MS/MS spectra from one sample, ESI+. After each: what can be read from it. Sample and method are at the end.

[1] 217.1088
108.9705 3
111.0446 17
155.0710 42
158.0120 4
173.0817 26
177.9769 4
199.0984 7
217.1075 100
Losses from the precursor: H2O to 199.0984. Ranked ion formulas (unconfirmed): C10H17O5+ (score 0.80, explains 76%). The first would be C10H16O5 as [M+H]+. Assuming C10H17O5+: fragment formulas: 199.0984 C10H15O4+, 173.0817 C8H13O4+, 155.0710 C8H11O3+, 111.0446 C6H7O2+. Retention time: 1.6 min.

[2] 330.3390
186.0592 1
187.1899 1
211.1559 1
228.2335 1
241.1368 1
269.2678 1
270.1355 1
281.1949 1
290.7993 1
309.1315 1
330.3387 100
Tentative composition C20H44NO2+. A better scan would help confirm this. Retention time: 1.7 min.

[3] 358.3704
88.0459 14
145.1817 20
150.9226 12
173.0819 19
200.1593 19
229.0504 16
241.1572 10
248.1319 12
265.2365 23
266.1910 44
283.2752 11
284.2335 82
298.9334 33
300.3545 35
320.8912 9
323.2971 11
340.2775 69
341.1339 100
Tentative composition C22H48NO2+. A better scan would help confirm this. Some main peaks are unassigned, so the spectrum may be mixed. Retention time: 1.7 min.

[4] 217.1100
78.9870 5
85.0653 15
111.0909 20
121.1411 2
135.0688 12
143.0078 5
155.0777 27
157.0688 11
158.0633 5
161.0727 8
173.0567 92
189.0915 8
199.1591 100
By mass alone: 85.0653 C5H9O+. Retention time: 1.8 min.

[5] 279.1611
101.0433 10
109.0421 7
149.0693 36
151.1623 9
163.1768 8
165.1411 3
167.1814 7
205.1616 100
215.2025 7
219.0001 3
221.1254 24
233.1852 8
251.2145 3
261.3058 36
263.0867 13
Tentative composition C16H23O4+. A better scan would help confirm this. Some main peaks are unassigned, so the spectrum may be mixed. Retention time: 1.8 min.

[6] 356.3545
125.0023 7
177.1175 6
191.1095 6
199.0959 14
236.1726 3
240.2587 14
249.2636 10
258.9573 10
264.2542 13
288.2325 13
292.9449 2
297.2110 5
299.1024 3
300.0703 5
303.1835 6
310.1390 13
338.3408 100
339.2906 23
Tentative composition C22H46NO2+. Retention time: 1.8 min.

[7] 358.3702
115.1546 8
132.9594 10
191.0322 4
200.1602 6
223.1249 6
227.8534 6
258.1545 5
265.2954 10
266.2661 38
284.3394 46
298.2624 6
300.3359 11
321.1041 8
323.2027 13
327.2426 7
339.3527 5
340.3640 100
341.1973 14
Tentative composition C22H48NO2+. A better scan would help confirm this. Some main peaks are unassigned, so the spectrum may be mixed. Retention time: 1.9 min.

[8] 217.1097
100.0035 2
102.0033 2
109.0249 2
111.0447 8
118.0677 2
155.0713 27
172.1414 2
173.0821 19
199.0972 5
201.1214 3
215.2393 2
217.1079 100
By mass alone: 173.0821 C8H13O4+, 155.0713 C8H11O3+. Retention time: 1.9 min.

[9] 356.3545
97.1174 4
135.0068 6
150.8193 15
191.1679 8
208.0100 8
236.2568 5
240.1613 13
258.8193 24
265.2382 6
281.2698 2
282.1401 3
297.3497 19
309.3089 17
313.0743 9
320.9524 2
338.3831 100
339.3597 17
Tentative composition C22H46NO2+. Some main peaks are unassigned, so the spectrum may be mixed. Retention time: 2.0 min.

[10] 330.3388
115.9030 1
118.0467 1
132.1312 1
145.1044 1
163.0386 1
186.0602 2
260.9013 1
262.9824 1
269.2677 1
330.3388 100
Tentative composition C20H44NO2+. Retention time: 2.0 min.

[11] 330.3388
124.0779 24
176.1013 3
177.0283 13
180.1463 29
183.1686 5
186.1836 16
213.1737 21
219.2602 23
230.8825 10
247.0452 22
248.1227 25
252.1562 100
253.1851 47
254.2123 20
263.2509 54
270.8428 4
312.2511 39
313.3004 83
Tentative composition C20H44NO2+. Some main peaks are unassigned, so the spectrum may be mixed. Retention time: 2.1 min.

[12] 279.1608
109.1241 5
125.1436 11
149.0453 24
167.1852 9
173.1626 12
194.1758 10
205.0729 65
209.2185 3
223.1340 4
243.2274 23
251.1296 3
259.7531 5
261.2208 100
Tentative composition C16H23O4+. A better scan would help confirm this. Some main peaks are unassigned, so the spectrum may be mixed. Retention time: 2.1 min.

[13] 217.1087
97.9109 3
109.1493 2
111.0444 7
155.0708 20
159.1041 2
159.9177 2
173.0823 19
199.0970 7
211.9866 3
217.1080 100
Losses from the precursor: H2O to 199.0970. Ranked ion formulas (unconfirmed): C10H17O5+ (score 0.84, explains 64%). The first would be C10H16O5 as [M+H]+. Assuming C10H17O5+: assigned ions: 199.0970 C10H15O4+, 173.0823 C8H13O4+, 155.0708 C8H11O3+, 111.0444 C6H7O2+. Retention time: 2.1 min.

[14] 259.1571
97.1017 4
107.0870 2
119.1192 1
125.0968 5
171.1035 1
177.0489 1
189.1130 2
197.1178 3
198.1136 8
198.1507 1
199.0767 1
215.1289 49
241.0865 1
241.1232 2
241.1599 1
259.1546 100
By mass alone: 125.0968 C8H13O+, 97.1017 C7H13+. Retention time: 2.3 min.

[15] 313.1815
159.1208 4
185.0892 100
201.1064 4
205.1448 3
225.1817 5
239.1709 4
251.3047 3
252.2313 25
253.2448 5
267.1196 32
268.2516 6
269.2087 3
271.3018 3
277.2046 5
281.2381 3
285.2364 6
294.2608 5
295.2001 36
Ion formula C20H25O3+; adduct and structure open. A better scan would help confirm this. Some main peaks are unassigned, so the spectrum may be mixed. Retention time: 2.4 min.

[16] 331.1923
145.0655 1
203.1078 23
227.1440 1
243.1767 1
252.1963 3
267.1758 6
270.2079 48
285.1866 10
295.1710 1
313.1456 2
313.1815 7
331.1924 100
Ion formula C20H27O4+; adduct and structure open. Retention time: 2.4 min.

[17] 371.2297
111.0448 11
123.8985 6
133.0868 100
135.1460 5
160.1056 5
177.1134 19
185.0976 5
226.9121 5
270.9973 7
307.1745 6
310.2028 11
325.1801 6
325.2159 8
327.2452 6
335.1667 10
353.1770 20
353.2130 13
Ion formula C16H35O9+; adduct and structure open. A better scan would help confirm this. (p = 0.92). Retention time: 2.4 min.
Peaks: 111.0448 = C6H7O2+; 133.0868 = C6H13O3+; 177.1134 = C8H17O4+; 185.0976 = C13H13O+

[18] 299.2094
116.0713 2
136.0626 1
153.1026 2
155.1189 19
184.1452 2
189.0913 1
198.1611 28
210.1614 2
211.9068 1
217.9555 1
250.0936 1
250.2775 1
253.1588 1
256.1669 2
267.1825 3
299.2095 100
Ranked ion formulas (unconfirmed): C14H27N4O3+ (score 0.75, explains 74%). The first would be C14H26N4O3 as [M+H]+. Assuming C14H27N4O3+: fragments: 267.1825 C13H23N4O2+, 256.1669 C12H22N3O3+, 210.1614 C11H20N3O+, 198.1611 C10H20N3O+, 184.1452 C9H18N3O+, 155.1189 C8H15N2O+, 153.1026 C8H13N2O+, 116.0713 C5H10NO2+. Retention time: 2.6 min.

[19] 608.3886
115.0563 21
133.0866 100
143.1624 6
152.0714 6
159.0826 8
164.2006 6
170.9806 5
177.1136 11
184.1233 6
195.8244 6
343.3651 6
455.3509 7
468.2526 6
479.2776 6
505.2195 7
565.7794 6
[M+NH4]+ of C26H54O14, probably HO-PEG13-OH, OCCOCCOCCOCCOCCOCCOCCOCCOCCOCCOCCOCCOCCO. Likely class: Organooxygen compounds. (p = 0.78). Retention time: 2.6 min.
Peaks: 133.0866 = C6H13O3+ (piece *CCOCCOCCO); 152.0714 = C8H10NO2+; 177.1136 = C8H17O4+ (piece *CCOCCOCCOCCO)
Candidates for C26H54O14 [M+NH4]+, with the chance of each: HO-PEG13-OH, OCCOCCOCCOCCOCCOCCOCCOCCOCCOCCOCCOCCOCCO (0.78); other (0.22)

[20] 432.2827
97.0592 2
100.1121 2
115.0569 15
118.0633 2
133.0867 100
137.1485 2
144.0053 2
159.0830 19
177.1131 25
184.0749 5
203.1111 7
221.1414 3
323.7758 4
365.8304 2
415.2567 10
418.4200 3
[M+NH4]+ of C18H38O10, probably Nonaethylene glycol, OCCOCCOCCOCCOCCOCCOCCOCCOCCO. Likely class: Organooxygen compounds. (p = 0.78). Retention time: 2.6 min.
Peaks: 133.0867 = C6H13O3+ (piece *CCOCCOCCO); 177.1131 = C8H17O4+ (piece *CCOCCOCCOCCO); 415.2567 = C18H39O10+
Candidates for C18H38O10 [M+NH4]+, with the chance of each: Nonaethylene glycol, OCCOCCOCCOCCOCCOCCOCCOCCOCCO (0.78); other (0.22)

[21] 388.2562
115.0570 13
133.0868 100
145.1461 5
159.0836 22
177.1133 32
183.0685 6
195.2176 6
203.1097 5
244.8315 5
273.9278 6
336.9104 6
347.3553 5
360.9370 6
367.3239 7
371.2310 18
[M+NH4]+ of C16H34O9, probably Octaethylene glycol, OCCOCCOCCOCCOCCOCCOCCOCCO. A better scan would help confirm this. (p = 0.72). Retention time: 2.6 min.
Peaks: 133.0868 = C6H13O3+ (piece *CCOCCOCCO); 177.1133 = C8H17O4+ (piece *CCOCCOCCOCCO); 371.2310 = C16H35O9+
Candidates for C16H34O9 [M+NH4]+, with the chance of each: Octaethylene glycol, OCCOCCOCCOCCOCCOCCOCCOCCO (0.72); other (0.28)

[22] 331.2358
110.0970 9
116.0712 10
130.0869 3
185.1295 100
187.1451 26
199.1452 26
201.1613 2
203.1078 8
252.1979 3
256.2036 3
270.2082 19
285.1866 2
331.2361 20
Ranked ion formulas (unconfirmed): C15H31N4O4+ (score 0.88, explains 82%). The first would be C15H30N4O4 as [M+H]+. Assuming C15H31N4O4+: peaks explained: 199.1452 C10H19N2O2+, 187.1451 C9H19N2O2+, 185.1295 C9H17N2O2+, 116.0712 C5H10NO2+, 110.0970 C7H12N+. Retention time: 2.7 min.

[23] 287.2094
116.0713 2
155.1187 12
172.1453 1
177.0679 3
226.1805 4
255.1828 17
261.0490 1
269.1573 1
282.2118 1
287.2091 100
Losses from the precursor: CH4O to 255.1828. Ranked ion formulas (unconfirmed): C13H27N4O3+ (score 0.62, explains 74%). The first would be C13H26N4O3 as [M+H]+. Assuming C13H27N4O3+: peaks explained: 255.1828 C12H23N4O2+, 155.1187 C8H15N2O+, 116.0713 C5H10NO2+. Retention time: 2.7 min.

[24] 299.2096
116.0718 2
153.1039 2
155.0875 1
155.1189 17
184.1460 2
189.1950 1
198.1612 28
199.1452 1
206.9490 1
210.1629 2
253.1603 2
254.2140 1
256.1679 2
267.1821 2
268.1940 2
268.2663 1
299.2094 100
Ranked ion formulas (unconfirmed): C14H27N4O3+ (score 0.51, explains 64%). The first would be C14H26N4O3 as [M+H]+. Assuming C14H27N4O3+: assigned ions: 267.1821 C13H23N4O2+, 256.1679 C12H22N3O3+, 198.1612 C10H20N3O+, 184.1460 C9H18N3O+, 155.1189 C8H15N2O+, 153.1039 C8H13N2O+, 116.0718 C5H10NO2+. Retention time: 2.7 min.

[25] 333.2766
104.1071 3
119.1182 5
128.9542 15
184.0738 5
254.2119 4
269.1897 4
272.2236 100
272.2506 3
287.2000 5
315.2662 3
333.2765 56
Ranked ion formulas (unconfirmed): C17H37N2O4+ (score 0.78, explains 44%). The first would be C17H36N2O4 as [M+H]+. Assuming C17H37N2O4+: fragment formulas: 272.2236 C15H30NO3+, 119.1182 C5H15N2O+. Retention time: 2.8 min.

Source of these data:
Sample origin: Homo sapiens
Instrument: LTQ Orbitrap Velos
This injection: time: 48 h; treatment: viral protein NSP9 plasmid; strain: HEK293T; material: cells
Title: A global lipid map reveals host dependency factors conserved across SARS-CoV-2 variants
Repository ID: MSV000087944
